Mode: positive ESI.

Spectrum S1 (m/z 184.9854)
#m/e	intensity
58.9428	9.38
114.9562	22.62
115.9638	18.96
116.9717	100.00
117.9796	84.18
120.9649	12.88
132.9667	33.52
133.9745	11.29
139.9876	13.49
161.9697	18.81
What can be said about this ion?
Likely inorganic or metal-containing ion. RT 7.5 min.

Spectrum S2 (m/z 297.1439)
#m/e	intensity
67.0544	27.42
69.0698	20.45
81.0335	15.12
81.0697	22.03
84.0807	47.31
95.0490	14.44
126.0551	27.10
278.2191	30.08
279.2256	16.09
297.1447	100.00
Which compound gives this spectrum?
Ion C14H21N2O5+, likely [M+H]+ of C14H20N2O5; structure open. Class: Carboxylic acids and derivatives. This scan alone may not settle the call. RT 7.6 min.
Possible structures for C14H20N2O5 [M+H]+ (probability): CC(=O)NC(CCCCn1cc(O)c(=O)cc1C)C(=O)O (in silico) (0.09) | CC(=O)NC(CCCCn1ccc(=O)c(O)c1C)C(=O)O (in silico) (0.06) | not listed (0.85)
Peak formulas, by exact mass: m/z 67.0544 C5H7+ | m/z 69.0698 C5H9+ | m/z 81.0335 C5H5O+ | m/z 81.0697 C6H9+ | m/z 84.0807 C5H10N+ | m/z 95.0490 C6H7O+ | m/z 126.0551 C6H8NO2+ | m/z 297.1447 C14H21N2O5+ precursor

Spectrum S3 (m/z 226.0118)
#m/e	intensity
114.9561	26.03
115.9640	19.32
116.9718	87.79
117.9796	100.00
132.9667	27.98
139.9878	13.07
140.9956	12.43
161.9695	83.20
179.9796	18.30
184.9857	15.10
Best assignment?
Likely inorganic or metal-containing ion. RT 7.6 min.

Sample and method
Organism or sample type: Mus musculus
Mass spectrometer: Q Exactive
Preparation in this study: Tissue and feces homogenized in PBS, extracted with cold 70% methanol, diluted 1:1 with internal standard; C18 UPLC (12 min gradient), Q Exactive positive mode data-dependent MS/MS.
Extract: 70% methanol
Genotype: heterozygous Baat knockout
Material: feces
Project: BAAT knockout mouse metabolome
Keywords: Mouse, bile acid, BAAT
